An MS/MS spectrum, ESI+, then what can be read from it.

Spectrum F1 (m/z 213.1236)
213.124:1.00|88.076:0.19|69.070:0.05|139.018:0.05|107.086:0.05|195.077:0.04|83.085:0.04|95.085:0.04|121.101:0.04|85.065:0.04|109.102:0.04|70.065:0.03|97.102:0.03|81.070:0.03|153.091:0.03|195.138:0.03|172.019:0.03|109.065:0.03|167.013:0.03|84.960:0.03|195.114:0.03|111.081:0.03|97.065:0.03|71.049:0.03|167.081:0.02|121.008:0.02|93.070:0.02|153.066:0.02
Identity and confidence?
Tentatively Butabarbital, CCC(C)C1(CC)C(=O)N=C(O)NC1=O (C10H16N2O3, [M+H]+). Confidence 0.56. Retention 1.1 min.
Ranked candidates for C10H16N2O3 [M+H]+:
0.56 Butabarbital, CCC(C)C1(CC)C(=O)N=C(O)NC1=O
0.44 not listed
Peak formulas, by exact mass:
69.070 = C5H9+
70.065 = C4H8N+
71.049 = C4H7O+
81.070 = C6H9+
83.085 = C6H11+
85.065 = C5H9O+
88.076 = C4H10NO+
93.070 = C7H9+
95.085 = C7H11+
97.065 = C6H9O+
97.102 = C7H13+
107.086 = C8H11+
109.065 = C7H9O+
109.102 = C8H13+
111.081 = C7H11O+
121.101 = C9H13+ loss of CH4N2O3
153.066 = C7H9N2O2+ loss of C3H8O
153.091 = C9H13O2+ loss of CH4N2O
167.081 = C8H11N2O2+ loss of C2H6O
195.114 = C10H15N2O2+ loss of H2O
213.124 = C10H17N2O3+ precursor

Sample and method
Species named by the depositors: Cyanobacteria
Acquired on: Q Exactive
Preparation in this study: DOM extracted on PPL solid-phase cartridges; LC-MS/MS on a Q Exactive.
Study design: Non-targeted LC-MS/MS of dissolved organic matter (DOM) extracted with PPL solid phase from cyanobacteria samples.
Extract: PPL solid phase extraction
Material: dissolved organic matter PPL extract
Project: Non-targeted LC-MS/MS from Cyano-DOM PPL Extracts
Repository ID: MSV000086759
